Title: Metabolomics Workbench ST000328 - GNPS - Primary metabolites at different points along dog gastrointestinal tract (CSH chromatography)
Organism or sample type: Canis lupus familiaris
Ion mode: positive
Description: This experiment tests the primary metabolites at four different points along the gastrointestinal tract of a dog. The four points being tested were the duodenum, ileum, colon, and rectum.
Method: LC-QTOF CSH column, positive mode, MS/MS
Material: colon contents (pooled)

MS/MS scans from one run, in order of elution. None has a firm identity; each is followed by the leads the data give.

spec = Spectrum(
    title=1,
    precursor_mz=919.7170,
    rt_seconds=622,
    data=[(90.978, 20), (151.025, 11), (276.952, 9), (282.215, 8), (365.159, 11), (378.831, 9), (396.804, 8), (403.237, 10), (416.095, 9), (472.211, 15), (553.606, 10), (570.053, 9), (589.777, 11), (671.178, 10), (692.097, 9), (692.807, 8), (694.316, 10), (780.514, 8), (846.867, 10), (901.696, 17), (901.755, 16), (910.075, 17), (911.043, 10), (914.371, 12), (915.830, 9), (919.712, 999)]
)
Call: Ion formula C57H100KO6+; adduct and structure open. This ion alone may not settle the call.

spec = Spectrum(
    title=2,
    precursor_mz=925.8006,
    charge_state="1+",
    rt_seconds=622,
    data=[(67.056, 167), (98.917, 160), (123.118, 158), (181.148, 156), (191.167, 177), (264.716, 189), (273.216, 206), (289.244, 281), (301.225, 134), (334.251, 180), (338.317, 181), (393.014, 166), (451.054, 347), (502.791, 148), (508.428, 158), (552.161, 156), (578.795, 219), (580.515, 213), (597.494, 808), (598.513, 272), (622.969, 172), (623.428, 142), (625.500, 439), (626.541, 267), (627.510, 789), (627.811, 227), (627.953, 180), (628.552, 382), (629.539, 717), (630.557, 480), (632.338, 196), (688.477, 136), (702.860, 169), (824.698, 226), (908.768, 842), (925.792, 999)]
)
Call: Best ion formula, uncertain: C59H106NO6+. The selected precursor is its M+1 isotope peak.

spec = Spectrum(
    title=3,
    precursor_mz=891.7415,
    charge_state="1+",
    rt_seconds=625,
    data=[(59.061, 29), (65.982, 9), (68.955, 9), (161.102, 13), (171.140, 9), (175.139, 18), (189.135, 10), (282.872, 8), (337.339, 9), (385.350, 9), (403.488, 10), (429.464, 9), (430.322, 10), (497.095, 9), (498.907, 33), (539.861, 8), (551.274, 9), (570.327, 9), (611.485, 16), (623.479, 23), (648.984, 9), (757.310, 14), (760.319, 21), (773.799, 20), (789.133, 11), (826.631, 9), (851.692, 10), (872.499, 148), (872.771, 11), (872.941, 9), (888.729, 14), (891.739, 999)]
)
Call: Ion formula C56H100NaO6+; adduct and structure open. This ion alone may not settle the call.

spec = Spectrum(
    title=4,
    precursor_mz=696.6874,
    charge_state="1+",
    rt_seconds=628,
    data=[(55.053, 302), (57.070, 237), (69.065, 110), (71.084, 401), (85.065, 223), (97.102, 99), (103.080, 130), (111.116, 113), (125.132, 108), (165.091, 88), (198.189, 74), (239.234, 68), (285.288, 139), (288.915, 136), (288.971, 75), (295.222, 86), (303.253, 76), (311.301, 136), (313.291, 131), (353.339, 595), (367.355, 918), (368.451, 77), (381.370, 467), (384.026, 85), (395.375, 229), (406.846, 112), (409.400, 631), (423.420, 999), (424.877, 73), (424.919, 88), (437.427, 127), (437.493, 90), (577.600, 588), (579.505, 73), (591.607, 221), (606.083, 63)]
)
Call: Best ion formula, uncertain: C44H90NO4+. (p = 0.59).
Assigned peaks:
  57.070 = C4H9+
  71.084 = C5H11+
  85.065 = C5H9O+
  97.102 = C7H13+
  111.116 = C8H15+
  125.132 = C9H17+
  165.091 = C10H13O2+
  303.253 = C17H35O4+
  353.339 = C23H45O2+
  367.355 = C24H47O2+
  381.370 = C25H49O2+
  409.400 = C27H53O2+
  423.420 = C28H55O2+
  591.607 = C40H79O2+

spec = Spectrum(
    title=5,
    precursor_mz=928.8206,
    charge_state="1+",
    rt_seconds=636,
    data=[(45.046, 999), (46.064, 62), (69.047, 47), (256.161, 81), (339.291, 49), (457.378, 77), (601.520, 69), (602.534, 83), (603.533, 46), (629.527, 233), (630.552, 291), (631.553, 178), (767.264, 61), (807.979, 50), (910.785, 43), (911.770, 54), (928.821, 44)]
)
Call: Best ion formula, uncertain: C59H108NO6+. The selected precursor is its M+2 isotope peak.

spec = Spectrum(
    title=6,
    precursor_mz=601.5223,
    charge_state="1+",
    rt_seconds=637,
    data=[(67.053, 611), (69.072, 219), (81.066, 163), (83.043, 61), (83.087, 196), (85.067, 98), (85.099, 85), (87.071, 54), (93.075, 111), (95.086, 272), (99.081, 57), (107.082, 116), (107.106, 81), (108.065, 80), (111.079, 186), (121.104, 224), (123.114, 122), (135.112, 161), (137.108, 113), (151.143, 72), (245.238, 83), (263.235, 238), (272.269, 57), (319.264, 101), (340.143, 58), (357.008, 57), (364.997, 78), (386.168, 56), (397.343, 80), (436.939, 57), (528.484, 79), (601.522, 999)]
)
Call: Best ion formula, uncertain: C39H69O4+.

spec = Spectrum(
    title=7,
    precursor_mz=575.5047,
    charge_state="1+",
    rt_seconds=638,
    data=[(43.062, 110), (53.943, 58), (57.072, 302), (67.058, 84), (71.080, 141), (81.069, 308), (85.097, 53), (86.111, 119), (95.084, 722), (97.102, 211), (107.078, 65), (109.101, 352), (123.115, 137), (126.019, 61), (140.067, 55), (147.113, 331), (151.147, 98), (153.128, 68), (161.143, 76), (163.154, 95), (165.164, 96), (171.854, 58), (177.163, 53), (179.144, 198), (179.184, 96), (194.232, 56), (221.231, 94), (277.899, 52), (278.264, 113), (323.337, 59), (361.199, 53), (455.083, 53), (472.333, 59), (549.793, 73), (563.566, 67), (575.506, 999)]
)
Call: Best ion formula, uncertain: C37H67O4+.

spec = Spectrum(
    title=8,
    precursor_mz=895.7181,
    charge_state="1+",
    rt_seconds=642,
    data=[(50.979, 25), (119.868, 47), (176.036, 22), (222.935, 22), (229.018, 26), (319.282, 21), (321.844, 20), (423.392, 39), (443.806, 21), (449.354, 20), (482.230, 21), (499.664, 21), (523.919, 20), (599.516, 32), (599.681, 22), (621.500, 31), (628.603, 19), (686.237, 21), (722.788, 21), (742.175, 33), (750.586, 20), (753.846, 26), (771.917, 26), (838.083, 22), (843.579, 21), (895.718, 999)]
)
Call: Best ion formula, uncertain: C55H100KO6+. This ion alone may not settle the call.

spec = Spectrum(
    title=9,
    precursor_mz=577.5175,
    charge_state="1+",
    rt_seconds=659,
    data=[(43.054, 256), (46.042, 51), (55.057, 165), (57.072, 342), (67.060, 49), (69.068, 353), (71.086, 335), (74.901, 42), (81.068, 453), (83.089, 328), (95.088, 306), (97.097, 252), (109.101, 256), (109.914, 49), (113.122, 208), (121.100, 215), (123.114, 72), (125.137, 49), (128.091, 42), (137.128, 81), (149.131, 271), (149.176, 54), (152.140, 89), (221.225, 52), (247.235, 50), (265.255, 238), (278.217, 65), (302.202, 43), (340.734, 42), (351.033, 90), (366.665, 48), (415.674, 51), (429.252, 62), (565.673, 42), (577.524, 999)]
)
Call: Small ions: 121.100 C9H13+, 109.101 C8H13+, 71.086 C5H11+, 43.054 C3H7+.

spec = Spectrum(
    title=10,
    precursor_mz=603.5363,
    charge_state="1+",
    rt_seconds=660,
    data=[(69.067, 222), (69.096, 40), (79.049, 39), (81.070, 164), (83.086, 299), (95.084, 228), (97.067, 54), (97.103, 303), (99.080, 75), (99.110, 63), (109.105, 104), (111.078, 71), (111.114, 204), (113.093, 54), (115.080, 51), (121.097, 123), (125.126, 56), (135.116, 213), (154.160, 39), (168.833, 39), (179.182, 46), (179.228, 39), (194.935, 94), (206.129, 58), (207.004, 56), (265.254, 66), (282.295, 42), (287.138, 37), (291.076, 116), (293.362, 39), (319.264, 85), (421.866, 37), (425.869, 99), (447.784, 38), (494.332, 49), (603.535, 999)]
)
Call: Best ion formula, uncertain: C39H71O4+.

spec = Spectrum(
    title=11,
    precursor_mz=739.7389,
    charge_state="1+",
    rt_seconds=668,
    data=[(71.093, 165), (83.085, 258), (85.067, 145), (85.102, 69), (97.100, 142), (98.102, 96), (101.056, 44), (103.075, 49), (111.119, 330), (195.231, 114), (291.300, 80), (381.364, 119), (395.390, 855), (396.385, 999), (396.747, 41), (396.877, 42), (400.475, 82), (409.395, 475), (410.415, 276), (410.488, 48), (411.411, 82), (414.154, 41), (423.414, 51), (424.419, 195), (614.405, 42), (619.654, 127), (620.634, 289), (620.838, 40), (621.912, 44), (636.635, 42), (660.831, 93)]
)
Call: Small ions: 97.100 C7H13+, 83.085 C6H11+.

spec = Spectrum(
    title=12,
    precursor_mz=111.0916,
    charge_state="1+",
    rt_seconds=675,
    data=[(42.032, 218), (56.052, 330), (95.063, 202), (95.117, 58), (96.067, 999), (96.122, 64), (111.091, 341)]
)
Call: Ion formula C6H11N2+; adduct and structure open. A better scan would help confirm this. (p = 0.98)

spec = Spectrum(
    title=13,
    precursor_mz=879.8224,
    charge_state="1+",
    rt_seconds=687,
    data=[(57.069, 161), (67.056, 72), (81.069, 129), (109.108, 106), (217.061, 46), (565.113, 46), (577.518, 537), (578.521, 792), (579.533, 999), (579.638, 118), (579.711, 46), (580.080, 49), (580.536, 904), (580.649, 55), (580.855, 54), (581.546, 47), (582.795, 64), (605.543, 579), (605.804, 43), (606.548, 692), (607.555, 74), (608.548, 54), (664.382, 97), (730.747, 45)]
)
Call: Ion formula C55H108NO6+; adduct and structure open. Likely class: Glycerolipids. The selected precursor is its M+1 isotope peak. (p = 0.96)

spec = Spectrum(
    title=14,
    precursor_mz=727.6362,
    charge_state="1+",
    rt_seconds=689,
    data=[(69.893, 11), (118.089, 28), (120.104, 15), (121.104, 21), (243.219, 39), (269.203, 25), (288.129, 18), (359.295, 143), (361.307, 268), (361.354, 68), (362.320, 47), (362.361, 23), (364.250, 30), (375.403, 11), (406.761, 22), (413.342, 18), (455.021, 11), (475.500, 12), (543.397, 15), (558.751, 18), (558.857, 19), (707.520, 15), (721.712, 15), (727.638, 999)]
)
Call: Tentatively CCCCCCCCCC=CC=CCCCCCCCC(=O)OC1CCC2(C)C(=CCC3C2CCC2(C)C(C(C)CCC(C)C(C)C)CCC32)C1 or a related isomer (C49H84O2, [M+Na]+). This ion alone may not settle the call. (p = 0.50).
Assigned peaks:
  359.295 = C24H39O2+
  413.342 = C28H45O2+
  727.638 = precursor

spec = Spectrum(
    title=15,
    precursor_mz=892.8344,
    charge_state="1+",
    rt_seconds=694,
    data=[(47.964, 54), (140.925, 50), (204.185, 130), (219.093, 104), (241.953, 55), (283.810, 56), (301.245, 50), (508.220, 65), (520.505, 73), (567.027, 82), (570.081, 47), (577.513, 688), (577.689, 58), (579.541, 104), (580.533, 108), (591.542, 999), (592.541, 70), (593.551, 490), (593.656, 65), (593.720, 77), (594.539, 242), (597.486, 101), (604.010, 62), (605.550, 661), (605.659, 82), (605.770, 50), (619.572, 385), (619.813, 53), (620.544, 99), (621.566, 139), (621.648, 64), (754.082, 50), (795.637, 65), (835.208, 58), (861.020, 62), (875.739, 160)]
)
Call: Ion formula C56H110NO6+; adduct and structure open.

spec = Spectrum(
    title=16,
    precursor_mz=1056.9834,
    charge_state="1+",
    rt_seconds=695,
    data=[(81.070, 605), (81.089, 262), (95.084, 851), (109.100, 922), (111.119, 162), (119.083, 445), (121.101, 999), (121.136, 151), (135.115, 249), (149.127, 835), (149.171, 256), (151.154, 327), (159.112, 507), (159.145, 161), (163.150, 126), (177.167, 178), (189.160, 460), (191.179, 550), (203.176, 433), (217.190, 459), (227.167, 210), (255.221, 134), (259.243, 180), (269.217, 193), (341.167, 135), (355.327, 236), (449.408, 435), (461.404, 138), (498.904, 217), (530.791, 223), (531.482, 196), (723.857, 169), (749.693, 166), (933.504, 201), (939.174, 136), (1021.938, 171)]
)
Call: Neutral losses: H2O + NH3 to 1021.938. Small ions: 121.101 C9H13+, 109.100 C8H13+, 81.070 C6H9+.
